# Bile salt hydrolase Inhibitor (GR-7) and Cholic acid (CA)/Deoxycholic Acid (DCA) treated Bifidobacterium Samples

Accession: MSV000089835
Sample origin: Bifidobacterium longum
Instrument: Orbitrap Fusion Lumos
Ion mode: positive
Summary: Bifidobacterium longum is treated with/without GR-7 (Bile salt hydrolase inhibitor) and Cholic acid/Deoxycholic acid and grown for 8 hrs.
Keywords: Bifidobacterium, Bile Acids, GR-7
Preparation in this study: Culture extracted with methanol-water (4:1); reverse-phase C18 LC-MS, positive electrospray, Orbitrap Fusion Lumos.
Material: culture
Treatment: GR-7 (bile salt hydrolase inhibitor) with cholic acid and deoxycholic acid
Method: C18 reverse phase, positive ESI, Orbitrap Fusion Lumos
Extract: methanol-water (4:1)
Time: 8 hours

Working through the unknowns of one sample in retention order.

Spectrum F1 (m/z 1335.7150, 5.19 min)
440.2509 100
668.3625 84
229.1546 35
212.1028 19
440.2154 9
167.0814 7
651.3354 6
Tentative composition C60H99N14O20+.
Peak assignments: 167.0814 C8H11N2O2+ | 212.1028 C9H14N3O3+ | 229.1546 C11H21N2O3+ | 440.2154 C20H26N9O3+

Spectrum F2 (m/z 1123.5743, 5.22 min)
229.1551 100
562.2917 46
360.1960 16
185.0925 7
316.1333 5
Tentative composition C48H87N10O16S2+.
Peak assignments: 229.1551 C11H21N2O3+

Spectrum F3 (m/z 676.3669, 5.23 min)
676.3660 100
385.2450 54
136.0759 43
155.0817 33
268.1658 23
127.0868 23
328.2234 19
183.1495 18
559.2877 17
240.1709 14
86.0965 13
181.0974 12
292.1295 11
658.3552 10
Likely formula C32H49N7O9 ([M+H]+, ion C32H50N7O9+).
Peak assignments: 86.0965 C5H12N+ | 127.0868 C6H11N2O+ | 136.0759 C8H10NO+ | 155.0817 C7H11N2O2+ | 181.0974 C9H13N2O2+ | 183.1495 C10H19N2O+ | 240.1709 C12H22N3O2+ | 268.1658 C13H22N3O3+ | 385.2450 C18H33N4O5+ | 559.2877 C27H39N6O7+ (loss of C5H11NO2) | 658.3552 C32H48N7O8+ (loss of H2O) | 676.3660 C32H50N7O9+ (precursor)

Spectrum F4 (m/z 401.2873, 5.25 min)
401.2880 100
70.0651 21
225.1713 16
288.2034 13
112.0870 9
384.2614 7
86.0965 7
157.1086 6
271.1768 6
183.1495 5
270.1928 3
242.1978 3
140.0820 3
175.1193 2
[M+H]+ of C18H36N6O4; a weak lead is Arg-Ile-Ile, CCC(C)C(NC(=O)C(NC(=O)C(N)CCCN=C(N)N)C(C)CC)C(=O)O or something close to it. Likely class: Polypeptides.
Peak assignments: 70.0651 C4H8N+ | 86.0965 C5H12N+ | 112.0870 C5H10N3+ | 140.0820 C6H10N3O+ | 157.1086 C6H13N4O+ | 175.1193 C6H15N4O2+ | 183.1495 C10H19N2O+ | 225.1713 C11H21N4O+ (loss of C7H16N2O3) | 242.1978 C11H24N5O+ (loss of C7H13NO3) | 270.1928 C12H24N5O2+ (loss of C6H13NO2) | 271.1768 C12H23N4O3+ (loss of C6H14N2O) | 288.2034 C12H26N5O3+ (loss of C6H11NO) | 384.2614 C18H34N5O4+ (loss of NH3) | 401.2880 C18H37N6O4+ (precursor)
Possible structures for C18H36N6O4 [M+H]+ (probability): Arg-Ile-Ile, CCC(C)C(NC(=O)C(NC(=O)C(N)CCCN=C(N)N)C(C)CC)C(=O)O 10% | Arg-Leu-Leu, CC(C)CC(NC(=O)C(CC(C)C)NC(=O)C(N)CCCN=C(N)N)C(=O)O 5% | Arg-Leu-Ile, CCC(C)C(NC(=O)C(CC(C)C)NC(=O)C(N)CCCN=C(N)N)C(=O)O 4% | something else 81%

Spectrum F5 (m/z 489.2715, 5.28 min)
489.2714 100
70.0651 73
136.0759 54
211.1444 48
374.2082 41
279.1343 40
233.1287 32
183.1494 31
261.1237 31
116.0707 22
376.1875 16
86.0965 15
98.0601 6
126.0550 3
[M+H]+ of C25H36N4O6; a weak lead is CC(C)CC(N)C(=O)N1CCCC1C(=O)NC(Cc1ccc(O)cc1)C(=O)N1CCCC1C(=O)O or something close to it. Likely class: Polypeptides.
Peak assignments: 70.0651 C4H8N+ | 86.0965 C5H12N+ | 98.0601 C5H8NO+ | 116.0707 C5H10NO2+ | 126.0550 C6H8NO2+ | 136.0759 C8H10NO+ | 183.1494 C10H19N2O+ | 211.1444 C11H19N2O2+ | 233.1287 C13H17N2O2+ | 261.1237 C14H17N2O3+ | 279.1343 C14H19N2O4+ | 489.2714 C25H37N4O6+ (precursor)
Possible structures for C25H36N4O6 [M+H]+ (probability): CC(C)CC(N)C(=O)N1CCCC1C(=O)NC(Cc1ccc(O)cc1)C(=O)N1CCCC1C(=O)O 67% | CCC(C)C(N)C(=O)N1CCCC1C(=O)NC(Cc1ccc(O)cc1)C(=O)N1CCCC1C(=O)O (in silico) 4% | something else 29%

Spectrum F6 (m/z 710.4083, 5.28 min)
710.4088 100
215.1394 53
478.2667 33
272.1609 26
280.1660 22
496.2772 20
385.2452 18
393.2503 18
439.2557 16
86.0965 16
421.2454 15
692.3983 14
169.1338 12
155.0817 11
[M+H]+ of C33H55N7O10; a weak lead is CC(C)CC(NC(=O)C(NC(=O)C1CCCN1C(=O)C(N)CCC(=O)O)C(C)C)C(=O)NCC(=O)N1CCCC1C(=O)NC(C(=O)O)C(C)C or something close to it. Likely class: Polypeptides.
Peak assignments: 86.0965 C5H12N+ | 155.0817 C7H11N2O2+ | 169.1338 C9H17N2O+ | 215.1394 C10H19N2O3+ | 280.1660 C14H22N3O3+ | 439.2557 C21H35N4O6+ | 496.2772 C23H38N5O7+ | 692.3983 C33H54N7O9+ (loss of H2O) | 710.4088 C33H56N7O10+ (precursor)
Possible structures for C33H55N7O10 [M+H]+ (probability): CC(C)CC(NC(=O)C(NC(=O)C1CCCN1C(=O)C(N)CCC(=O)O)C(C)C)C(=O)NCC(=O)N1CCCC1C(=O)NC(C(=O)O)C(C)C 64% | something else 36%

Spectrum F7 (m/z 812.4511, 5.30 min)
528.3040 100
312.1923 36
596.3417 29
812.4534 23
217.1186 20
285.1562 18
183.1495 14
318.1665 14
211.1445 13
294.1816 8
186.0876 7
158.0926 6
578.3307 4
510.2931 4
Likely formula C36H61N9O12 ([M+H]+, ion C36H62N9O12+).
Peak assignments: 158.0926 C6H12N3O2+ | 183.1495 C10H19N2O+ | 186.0876 C7H12N3O3+ | 211.1445 C11H19N2O2+ | 294.1816 C15H24N3O3+ | 528.3040 C25H38N9O4+ | 812.4534 C36H62N9O12+ (precursor)

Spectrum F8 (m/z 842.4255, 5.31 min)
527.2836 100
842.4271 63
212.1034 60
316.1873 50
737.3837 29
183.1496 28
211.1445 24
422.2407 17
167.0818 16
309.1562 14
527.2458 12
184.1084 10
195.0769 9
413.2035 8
Likely formula C36H59N9O14 ([M+H]+, ion C36H60N9O14+).
Peak assignments: 167.0818 C8H11N2O2+ | 183.1496 C10H19N2O+ | 184.1084 C8H14N3O2+ | 195.0769 C9H11N2O3+ | 211.1445 C11H19N2O2+ | 212.1034 C9H14N3O3+ | 527.2836 C27H43O10+ | 842.4271 C36H60N9O14+ (precursor)
